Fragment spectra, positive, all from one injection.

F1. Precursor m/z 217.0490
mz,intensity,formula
57.0335,1,
62.0600,1,
71.0490,1,
76.0754,1,
79.0539,1,
85.0644,1,
86.0961,2,
91.0539,1,
93.0694,2,
95.0851,2,
99.0438,9,
101.0593,1,
107.0850,1,
116.1065,3,
119.0852,1,
121.0642,2,
123.0799,1,
128.9503,2,
135.0800,3,
139.0747,1,
146.9608,1,
153.0910,2,
155.0695,1,
161.0955,1,
172.0965,3,
173.0802,1,
175.0746,2,
176.9714,6,
181.0856,2,
185.0586,2,
189.0541,100,C11H9O3+ (CO lost)
190.0575,7,
194.9430,5,
194.9819,3,
198.1484,2,
217.0490,96,C12H9O4+ precursor
Assignment: Best ion formula, uncertain: C12H9O4+. Retention 141 s.

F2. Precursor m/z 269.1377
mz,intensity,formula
55.0544,12,C4H7+
57.0700,24,C4H9+
67.0542,12,C5H7+
69.0698,12,C5H9+
81.0696,32,C6H9+
82.0650,13,
83.0852,12,C6H11+
84.9595,25,
93.0697,22,C7H9+
95.0853,33,C7H11+
97.0645,24,C6H9O+
101.0595,12,C5H9O2+
104.9922,26,
107.0851,21,C8H11+
109.0647,13,C7H9O+
109.1008,22,C8H13+
116.9857,14,
125.0230,64,C6H5O3+
125.0702,12,
134.9960,24,
135.0796,12,C9H11O+
136.0616,79,
137.0592,12,C8H9O2+
139.0745,12,C8H11O2+
165.0909,11,C10H13O2+
181.0840,29,
207.0994,23,
209.1163,32,C12H17O3+ (C2H4O2 lost)
222.9917,12,
225.0303,23,
225.1114,27,C12H17O4+ (C2H4O lost)
229.0080,14,
233.1162,12,C14H17O3+ (2 H2O lost)
251.2004,22,
252.1220,23,
269.1371,100,C14H21O5+ precursor
Assignment: Ion C14H21O5+, likely [M+H]+ of C14H20O5; structure open. A better scan would help confirm this. Retention 144 s.
Possible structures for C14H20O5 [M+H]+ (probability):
- COc1cc(C(C)=CC(C)(O)C(C)O)oc(=O)c1C, p=19%
- COc1cc(C(C)(O)C=C(C)C(C)O)oc(=O)c1C, p=4%
- other, p=77%

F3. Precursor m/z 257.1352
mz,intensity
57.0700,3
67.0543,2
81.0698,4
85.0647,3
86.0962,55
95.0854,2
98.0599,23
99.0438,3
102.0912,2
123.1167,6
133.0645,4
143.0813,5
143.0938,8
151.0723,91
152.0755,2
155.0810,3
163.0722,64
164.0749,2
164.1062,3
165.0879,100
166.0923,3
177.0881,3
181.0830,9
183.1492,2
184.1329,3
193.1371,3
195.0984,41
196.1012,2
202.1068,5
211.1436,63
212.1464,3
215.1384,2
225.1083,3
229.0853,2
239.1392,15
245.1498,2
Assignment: Small ions: 98.0599 C5H8NO+, 86.0962 C5H12N+. Often a marker: 86.0962 (leucine or isoleucine immonium); isomers are possible. Retention 145 s.

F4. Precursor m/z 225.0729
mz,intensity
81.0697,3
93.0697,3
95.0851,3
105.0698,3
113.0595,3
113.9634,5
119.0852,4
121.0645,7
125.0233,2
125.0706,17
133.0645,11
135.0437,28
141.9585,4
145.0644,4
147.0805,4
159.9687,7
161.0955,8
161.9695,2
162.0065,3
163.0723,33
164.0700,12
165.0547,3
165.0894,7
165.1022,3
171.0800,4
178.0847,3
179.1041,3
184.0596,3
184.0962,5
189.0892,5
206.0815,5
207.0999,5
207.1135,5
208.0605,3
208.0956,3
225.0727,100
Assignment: Best ion formula, uncertain: C9H14NaO5+. A better scan would help confirm this. Retention 146 s.

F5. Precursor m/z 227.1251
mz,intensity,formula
81.0696,2,
83.0488,2,
86.0962,3,
93.0697,2,
95.0853,2,
100.1121,2,
107.0852,2,
121.0643,1,
121.1008,2,
128.9504,2,
135.0800,2,
135.1163,2,
139.0387,4,
139.0750,4,
145.1010,2,
149.0955,4,
151.0723,22,C7H12NaO2+ (C3H8O2 lost)
155.0701,2,
163.0732,3,
163.1112,4,
163.9398,3,
165.0879,100,C8H14NaO2+ (C2H6O2 lost)
166.0921,3,
167.0697,9,
167.1062,6,C10H15O2+ (H5NaO2 lost)
167.9974,2,
181.0490,4,
181.1199,2,
181.9506,2,
186.9560,2,
191.1055,2,
195.0985,22,C9H16NaO3+ (CH4O lost)
197.1143,2,
209.0831,2,
209.1166,18,
227.1246,8,C10H20NaO4+ precursor
Assignment: Best ion formula, uncertain: C10H20NaO4+. This spectrum alone may not be enough to confirm it. Retention 147 s.

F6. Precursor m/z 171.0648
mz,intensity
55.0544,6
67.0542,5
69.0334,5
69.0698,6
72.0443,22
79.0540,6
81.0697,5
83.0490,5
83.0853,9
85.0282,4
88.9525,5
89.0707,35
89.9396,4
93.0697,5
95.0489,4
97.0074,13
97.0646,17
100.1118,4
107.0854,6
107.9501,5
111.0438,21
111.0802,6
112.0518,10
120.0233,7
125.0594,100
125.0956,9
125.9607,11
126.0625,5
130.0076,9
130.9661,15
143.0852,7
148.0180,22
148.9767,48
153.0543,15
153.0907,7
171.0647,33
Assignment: Ion C8H11O4+, likely [M+H]+ of C8H10O4; structure open. Retention 147 s.

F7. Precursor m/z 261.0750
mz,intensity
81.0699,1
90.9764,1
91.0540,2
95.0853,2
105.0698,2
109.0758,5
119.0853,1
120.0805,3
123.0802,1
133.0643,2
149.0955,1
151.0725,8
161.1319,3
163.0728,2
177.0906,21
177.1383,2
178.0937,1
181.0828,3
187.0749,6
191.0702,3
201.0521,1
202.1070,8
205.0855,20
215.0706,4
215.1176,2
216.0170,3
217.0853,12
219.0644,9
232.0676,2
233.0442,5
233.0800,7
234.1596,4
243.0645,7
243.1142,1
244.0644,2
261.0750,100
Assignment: Candidate ion formulas, none certain: C14H13O5+ (score 0.92, explains 59%). The first would be C14H12O5 as [M+H]+. Assuming C14H13O5+: fragment formulas: 243.0645 C14H11O4+, 233.0800 C13H13O4+, 233.0442 C12H9O5+, 219.0644 C12H11O4+, 217.0853 C13H13O3+, 215.0706 C13H11O3+, 205.0855 C12H13O3+, 191.0702 C11H11O3+, 187.0749 C12H11O2+, 177.0906 C11H13O2+, 133.0643 C9H9O+, 105.0698 C8H9+, 91.0540 C7H7+, 81.0699 C6H9+. Mass differences fit H2O to 243.0645, CO to 233.0800, C2H2O to 219.0644, CO2 to 217.0853. Retention 147 s.

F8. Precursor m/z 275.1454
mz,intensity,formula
58.0653,7,C3H8N+
74.0599,4,
86.0962,19,C5H12N+
93.0695,3,
97.0645,3,
102.0549,3,
105.0696,2,
107.0853,3,
120.0652,14,C4H10NO3+
121.0282,2,
128.1068,19,
133.0640,2,
138.1037,3,
151.0723,100,
153.0538,2,
156.1014,5,
163.0723,55,C6H7N6+
164.0756,2,
165.0880,34,C6H9N6+
177.0882,6,C7H9N6+ (C2H10O4 lost)
181.0829,22,C6H9N6O+ (C3H10O3 lost)
195.0985,56,C7H11N6O+ (C2H8O3 lost)
196.1019,2,
201.0905,2,
207.0989,3,
210.0839,3,
210.9504,3,
213.1088,20,C7H13N6O2+ (C2H6O2 lost)
215.1393,4,
225.1090,17,C8H13N6O2+ (CH6O2 lost)
229.0855,6,
239.0705,3,
239.1246,7,C9H15N6O2+ (2 H2O lost)
257.0799,25,
257.1530,9,
258.0830,3,
Assignment: Best ion formula, uncertain: C9H19N6O4+. Retention 148 s.
Possible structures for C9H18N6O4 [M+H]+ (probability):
- COCN(CO)c1nc(N)nc(N(CO)COC)n1 (in silico), p=9%
- COCN(COC)c1nc(N)nc(N(CO)CO)n1, p=7%
- COCNc1nc(NCOC)nc(N(CO)CO)n1, p=4%
- other, p=80%

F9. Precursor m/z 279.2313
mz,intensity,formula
67.0542,39,C5H7+
69.0697,7,C5H9+
71.0854,10,C5H11+
79.0541,7,C6H7+
81.0697,62,C6H9+
83.0852,8,C6H11+
93.0696,11,C7H9+
95.0854,61,C7H11+
99.0802,10,C6H11O+
105.0698,9,C8H9+
107.0852,11,C8H11+
109.1010,32,C8H13+
121.1010,10,C9H13+
123.1165,19,C9H15+
131.0852,7,C10H11+
133.0646,11,C9H9O+
135.1166,12,C10H15+
137.1323,11,C10H17+
147.1163,8,C11H15+
149.0230,27,
161.0596,14,
179.0698,11,
189.0907,7,
205.0860,8,
208.0954,7,
217.0840,9,
219.0656,14,
233.0442,74,
234.0478,10,
239.0287,13,
243.0643,9,
261.0389,100,
261.0739,12,
261.2216,8,C18H29O+ (H2O lost)
262.0427,11,
279.2310,42,C18H31O2+ precursor
Assignment: Ion formula C18H31O2+; adduct and structure open. Likely class: Fatty Acyls. Retention 148 s.

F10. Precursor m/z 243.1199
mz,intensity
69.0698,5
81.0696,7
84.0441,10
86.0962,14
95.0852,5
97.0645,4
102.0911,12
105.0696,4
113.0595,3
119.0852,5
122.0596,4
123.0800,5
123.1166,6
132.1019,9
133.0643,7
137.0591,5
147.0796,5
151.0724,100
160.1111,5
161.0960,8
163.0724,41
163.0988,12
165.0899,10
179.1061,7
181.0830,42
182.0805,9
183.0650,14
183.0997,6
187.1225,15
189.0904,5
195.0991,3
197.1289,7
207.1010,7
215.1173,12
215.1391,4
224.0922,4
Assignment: Small ions: 132.1019 C6H14NO2+, 102.0911 C5H12NO+, 86.0962 C5H12N+, 84.0441 C4H6NO+, 81.0696 C6H9+. Retention 149 s.

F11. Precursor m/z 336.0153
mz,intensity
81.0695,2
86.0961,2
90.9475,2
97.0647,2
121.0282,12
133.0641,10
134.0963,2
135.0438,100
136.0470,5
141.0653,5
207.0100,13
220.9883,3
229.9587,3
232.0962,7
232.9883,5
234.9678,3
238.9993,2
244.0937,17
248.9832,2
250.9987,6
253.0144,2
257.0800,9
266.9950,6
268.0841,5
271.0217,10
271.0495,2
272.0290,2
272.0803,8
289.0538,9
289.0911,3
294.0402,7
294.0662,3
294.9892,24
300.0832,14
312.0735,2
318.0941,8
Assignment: Reads as calcium adduct ion (CaC10H15NO7Cl+). Retention 149 s.

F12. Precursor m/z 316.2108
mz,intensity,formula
57.0700,2,
58.0652,2,
62.0602,5,C2H8NO+
67.0542,2,
76.0756,12,C3H10NO+
81.0697,13,C6H9+
84.0807,6,C5H10N+
86.0963,3,
95.0853,2,
102.0911,100,C5H12NO+
103.0945,3,
115.0386,5,C5H7O3+
116.1067,68,C6H14NO+
117.1099,3,
118.9716,1,
123.1165,51,C9H15+
124.1200,3,
128.1067,4,C7H14NO+
135.0433,2,
142.1222,3,
143.0937,2,
159.0647,3,
176.0913,3,
184.1692,2,
193.1387,2,
198.1846,2,
216.1225,10,C10H18NO4+
228.9973,5,
231.0128,6,
275.0515,3,
316.2108,86,C16H30NO5+ precursor
Assignment: [M+H]+ of C16H29NO5; a weak lead is COC(=O)CCC(=O)OCCN1C(C)(C)CC(O)CC1(C)C or something close to it. Retention 150 s.
Possible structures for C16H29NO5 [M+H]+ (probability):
- COC(=O)CCC(=O)OCCN1C(C)(C)CC(O)CC1(C)C, p=21%
- C=C(CC(=O)OC)OOCCN1C(C)(C)CC(O)CC1(C)C, p=6%
- COC(=O)CCC(=O)OCCN1C(C)(C)CCC(O)C1(C)C, p=5%
- COC(=O)CCC(=O)OC1CC(C)(C)N(CCO)C(C)(C)C1 (in silico), p=3%
- other, p=65%

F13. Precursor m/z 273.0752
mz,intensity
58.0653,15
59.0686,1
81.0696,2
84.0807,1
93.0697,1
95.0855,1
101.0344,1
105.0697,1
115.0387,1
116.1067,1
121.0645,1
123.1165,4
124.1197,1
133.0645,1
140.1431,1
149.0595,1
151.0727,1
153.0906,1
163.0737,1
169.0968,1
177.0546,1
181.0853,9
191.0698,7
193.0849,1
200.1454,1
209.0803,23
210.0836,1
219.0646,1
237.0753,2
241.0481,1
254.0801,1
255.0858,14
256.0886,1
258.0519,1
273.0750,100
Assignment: Ion C15H13O5+, likely [M+H]+ of C15H12O5; structure open. Retention 151 s.

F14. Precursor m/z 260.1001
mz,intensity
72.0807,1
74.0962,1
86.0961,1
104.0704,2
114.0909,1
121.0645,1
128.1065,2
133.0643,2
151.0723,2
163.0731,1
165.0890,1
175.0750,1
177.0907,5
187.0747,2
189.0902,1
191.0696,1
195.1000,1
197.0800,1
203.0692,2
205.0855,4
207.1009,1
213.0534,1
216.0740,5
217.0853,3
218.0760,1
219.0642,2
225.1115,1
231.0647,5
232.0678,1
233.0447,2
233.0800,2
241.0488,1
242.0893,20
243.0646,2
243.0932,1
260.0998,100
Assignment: Candidate ion formulas, none certain: C6H19N3O6P+ (score 0.17, explains 32%); C11H15N3NaO3+ (score 0.14, explains 58%). Mass differences fit H2O to 242.0893. Small ions: 128.1065 C7H14NO+, 104.0704 C4H10NO2+, 74.0962 C4H12N+, 72.0807 C4H10N+. Retention 151 s.

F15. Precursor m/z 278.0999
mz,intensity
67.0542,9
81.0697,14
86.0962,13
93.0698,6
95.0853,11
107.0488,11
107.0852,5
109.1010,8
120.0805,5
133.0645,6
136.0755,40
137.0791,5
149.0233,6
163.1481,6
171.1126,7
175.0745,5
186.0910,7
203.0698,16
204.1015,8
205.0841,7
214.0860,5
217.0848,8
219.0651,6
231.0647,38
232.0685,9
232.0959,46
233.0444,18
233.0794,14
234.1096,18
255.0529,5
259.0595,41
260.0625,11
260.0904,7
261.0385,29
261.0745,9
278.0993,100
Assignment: Best ion formula, uncertain: C12H17NNaO5+. A better scan would help confirm this. Retention 152 s.

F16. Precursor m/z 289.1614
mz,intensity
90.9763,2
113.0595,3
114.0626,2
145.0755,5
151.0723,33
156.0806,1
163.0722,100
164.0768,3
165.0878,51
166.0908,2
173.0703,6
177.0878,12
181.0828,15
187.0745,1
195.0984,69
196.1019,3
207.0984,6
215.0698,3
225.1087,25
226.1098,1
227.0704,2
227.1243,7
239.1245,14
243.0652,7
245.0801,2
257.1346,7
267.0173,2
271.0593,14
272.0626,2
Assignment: Best ion formula, uncertain: C10H21N6O4+. Retention 153 s.

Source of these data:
Organism: Alternaria
Acquired on: Q Exactive
Sample: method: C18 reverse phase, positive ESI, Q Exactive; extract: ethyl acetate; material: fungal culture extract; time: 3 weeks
Project: Chemical and Genetic Fungal Diversity
Accession: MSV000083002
